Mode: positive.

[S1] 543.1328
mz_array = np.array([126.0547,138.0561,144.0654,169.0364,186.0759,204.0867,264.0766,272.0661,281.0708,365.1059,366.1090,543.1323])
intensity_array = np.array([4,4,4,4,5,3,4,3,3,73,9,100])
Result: Low-mass fragments fit 144.0654 C6H10NO3+, 126.0547 C6H8NO2+. Formula: undetermined. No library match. Retention 0.3 min.

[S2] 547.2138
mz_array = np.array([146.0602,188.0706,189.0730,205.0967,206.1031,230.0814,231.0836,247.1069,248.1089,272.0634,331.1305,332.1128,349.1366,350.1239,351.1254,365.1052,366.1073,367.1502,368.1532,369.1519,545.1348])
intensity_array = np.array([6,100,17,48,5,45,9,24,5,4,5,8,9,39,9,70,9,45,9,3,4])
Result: Ion formula probably C23H35N2O13+. This ion alone may not settle the call. Retention 0.5 min.
Peaks:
  146.0602: C9H8NO+
  188.0706: C11H10NO2+
  205.0967: C11H13N2O2+
  230.0814: C13H12NO3+
  247.1069: C13H15N2O3+
  350.1239: C17H20NO7+
  365.1052: C9H21N2O13+
  367.1502: C17H23N2O7+

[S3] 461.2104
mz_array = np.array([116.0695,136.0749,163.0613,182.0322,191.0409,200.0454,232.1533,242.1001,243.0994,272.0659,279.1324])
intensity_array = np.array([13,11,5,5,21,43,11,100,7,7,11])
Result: Likely pantothenic acid, CC(C)(CO)C(O)C(=O)NCCC(=O)O (C9H17NO5, [2M+Na]+). Class: Organooxygen compounds. This ion alone may not settle the call. Retention 0.6 min.
Peaks:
  136.0749: C8H10NO+
  242.1001: C9H17NNaO5+
  279.1324: C12H20N2NaO4+

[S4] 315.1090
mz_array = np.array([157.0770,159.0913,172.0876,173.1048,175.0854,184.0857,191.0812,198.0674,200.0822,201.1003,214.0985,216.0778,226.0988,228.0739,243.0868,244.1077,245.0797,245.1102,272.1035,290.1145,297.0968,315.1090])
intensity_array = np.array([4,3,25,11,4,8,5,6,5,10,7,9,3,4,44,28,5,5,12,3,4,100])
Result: [M+H]+ of C15H14N4O4; best candidate, uncertain: Cc1cc2nc3c(=O)[nH]c(=O)nc-3n(CCC(=O)O)c2cc1C. Class: Pteridines and derivatives. Retention 0.7 min.
Peaks:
  157.0770: C10H9N2+
  159.0913: C10H11N2+
  172.0876: C10H10N3+
  191.0812: C10H11N2O2+
  198.0674: C13H10O2+•
  200.0822: C11H10N3O+
  216.0778: C13H12O3+•
  243.0868: C12H11N4O2+
  244.1077: C13H14N3O2+
  245.0797: C12H11N3O3+•
  272.1035: C14H14N3O3+
  315.1090: precursor
Chance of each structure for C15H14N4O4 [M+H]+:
  Cc1cc2nc3c(=O)[nH]c(=O)nc-3n(CCC(=O)O)c2cc1C 0.57
  Cc1cc2nc3c(=O)[nH]c(=O)nc-3n(CC(O)C=O)c2cc1C 0.19
  none of these 0.24

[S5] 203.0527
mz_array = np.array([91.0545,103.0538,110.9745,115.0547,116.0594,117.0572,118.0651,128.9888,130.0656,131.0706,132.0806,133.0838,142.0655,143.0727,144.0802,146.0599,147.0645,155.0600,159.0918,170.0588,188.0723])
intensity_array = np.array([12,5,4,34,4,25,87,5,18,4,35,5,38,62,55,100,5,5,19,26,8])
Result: Low-mass fragments fit 142.0655 C10H8N+, 130.0656 C9H8N+, 115.0547 C9H7+, 103.0538 C8H7+, 91.0545 C7H7+. Often a marker: 130.0656 (indole methylene); isomers are possible. Formula: undetermined. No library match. Retention 0.8 min.

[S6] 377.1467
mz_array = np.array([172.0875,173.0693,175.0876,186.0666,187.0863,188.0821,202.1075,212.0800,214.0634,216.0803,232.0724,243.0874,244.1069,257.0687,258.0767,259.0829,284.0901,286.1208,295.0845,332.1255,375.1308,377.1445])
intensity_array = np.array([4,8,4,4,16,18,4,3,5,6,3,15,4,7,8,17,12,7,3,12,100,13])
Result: Composition C17H21N4O6+; not identified further. Retention 3.3 min.

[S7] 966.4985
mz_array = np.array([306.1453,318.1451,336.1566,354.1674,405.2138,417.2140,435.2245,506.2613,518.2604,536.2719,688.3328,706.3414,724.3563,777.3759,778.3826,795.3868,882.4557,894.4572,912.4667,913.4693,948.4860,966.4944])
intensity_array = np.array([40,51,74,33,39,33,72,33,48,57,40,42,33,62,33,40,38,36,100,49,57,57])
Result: Losses from the precursor: H2O to 948.4860, 3 H2O to 912.4667. Formula: undetermined. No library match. Retention 3.3 min.

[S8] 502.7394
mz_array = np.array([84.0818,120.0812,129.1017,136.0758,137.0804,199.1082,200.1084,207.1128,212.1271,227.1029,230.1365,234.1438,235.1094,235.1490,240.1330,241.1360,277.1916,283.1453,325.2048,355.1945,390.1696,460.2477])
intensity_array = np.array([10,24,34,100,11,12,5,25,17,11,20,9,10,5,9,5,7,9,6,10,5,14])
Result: Low-mass fragments fit 136.0758 C8H10NO+, 120.0812 C8H10N+. Often a marker: 136.0758 (tyrosine immonium), 120.0812 (phenylalanine immonium); isomers are possible. Formula: undetermined. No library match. Retention 3.4 min.

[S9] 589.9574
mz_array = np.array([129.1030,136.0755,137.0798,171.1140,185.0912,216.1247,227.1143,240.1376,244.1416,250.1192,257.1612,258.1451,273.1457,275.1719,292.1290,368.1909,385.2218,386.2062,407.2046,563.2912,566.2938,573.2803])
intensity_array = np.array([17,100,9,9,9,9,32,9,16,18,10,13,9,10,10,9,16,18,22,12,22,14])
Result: Low-mass fragments fit 136.0755 C8H10NO+. Often a marker: 136.0755 (tyrosine immonium); isomers are possible. Formula: undetermined. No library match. Retention 3.5 min.

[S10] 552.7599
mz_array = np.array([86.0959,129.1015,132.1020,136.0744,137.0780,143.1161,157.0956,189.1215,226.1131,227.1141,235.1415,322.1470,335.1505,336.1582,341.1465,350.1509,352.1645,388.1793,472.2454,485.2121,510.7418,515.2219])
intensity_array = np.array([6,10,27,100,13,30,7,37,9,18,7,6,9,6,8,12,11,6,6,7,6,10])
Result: Low-mass fragments fit 132.1020 C6H14NO2+, 86.0959 C5H12N+. Formula: undetermined. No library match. Retention 3.6 min.

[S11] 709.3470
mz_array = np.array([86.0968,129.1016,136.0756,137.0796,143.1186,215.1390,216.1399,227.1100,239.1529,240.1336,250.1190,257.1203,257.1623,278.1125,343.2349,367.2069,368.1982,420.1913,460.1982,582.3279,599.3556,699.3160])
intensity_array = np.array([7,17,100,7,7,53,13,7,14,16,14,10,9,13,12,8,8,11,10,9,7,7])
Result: Low-mass fragments fit 136.0756 C8H10NO+, 86.0968 C5H12N+. Often a marker: 136.0756 (tyrosine immonium); isomers are possible. Formula: undetermined. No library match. Retention 3.7 min.

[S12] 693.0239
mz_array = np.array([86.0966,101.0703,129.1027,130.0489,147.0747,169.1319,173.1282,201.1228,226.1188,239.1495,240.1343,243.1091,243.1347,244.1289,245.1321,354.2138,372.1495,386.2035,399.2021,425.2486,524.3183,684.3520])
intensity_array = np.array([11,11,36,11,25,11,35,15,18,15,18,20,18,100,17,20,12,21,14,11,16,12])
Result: Low-mass fragments fit 173.1282 C8H17N2O2+, 129.1027 C6H13N2O+, 86.0966 C5H12N+. Formula: undetermined. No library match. Retention 3.8 min.

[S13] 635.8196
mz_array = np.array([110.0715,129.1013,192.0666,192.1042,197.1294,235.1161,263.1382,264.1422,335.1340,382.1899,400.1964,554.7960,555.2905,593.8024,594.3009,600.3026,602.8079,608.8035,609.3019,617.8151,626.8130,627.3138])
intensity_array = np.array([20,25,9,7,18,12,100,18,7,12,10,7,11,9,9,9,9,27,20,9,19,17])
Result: Low-mass fragments fit 110.0715 C5H8N3+. Often a marker: 110.0715 (histidine immonium); isomers are possible. Formula: undetermined. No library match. Retention 3.8 min.

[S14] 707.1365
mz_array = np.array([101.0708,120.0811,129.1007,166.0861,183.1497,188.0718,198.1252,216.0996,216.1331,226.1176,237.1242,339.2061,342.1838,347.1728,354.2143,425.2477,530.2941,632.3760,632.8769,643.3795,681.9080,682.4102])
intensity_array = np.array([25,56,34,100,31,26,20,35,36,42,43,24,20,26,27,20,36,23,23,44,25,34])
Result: Low-mass fragments fit 120.0811 C8H10N+, 101.0708 C4H9N2O+. Often a marker: 120.0811 (phenylalanine immonium); isomers are possible. Formula: undetermined. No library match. Retention 4.1 min.

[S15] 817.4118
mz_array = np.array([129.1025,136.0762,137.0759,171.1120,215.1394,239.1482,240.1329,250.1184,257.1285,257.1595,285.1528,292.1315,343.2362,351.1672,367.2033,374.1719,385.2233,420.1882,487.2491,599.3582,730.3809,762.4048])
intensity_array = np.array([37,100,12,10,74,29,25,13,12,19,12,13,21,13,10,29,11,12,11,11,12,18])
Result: Low-mass fragments fit 136.0762 C8H10NO+, 129.1025 C6H13N2O+. Often a marker: 136.0762 (tyrosine immonium); isomers are possible. Formula: undetermined. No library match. Retention 4.3 min.

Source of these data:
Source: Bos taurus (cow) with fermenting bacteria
MS platform: maXis
Preparation in this study: Ethanol-water extraction (FoodOmics protocol); C18 reverse-phase UHPLC, Bruker maXis Impact HD, ESI positive, MS and MS/MS; sulfadimethoxine internal standard.
Sample: extract: ethanol-water (19:1); material: yogurt; brand: Oikos; method: C18 reverse phase, positive ESI, maXis Impact
Project: Sytem wide MS class 2018 Food group 4 milk yogurt
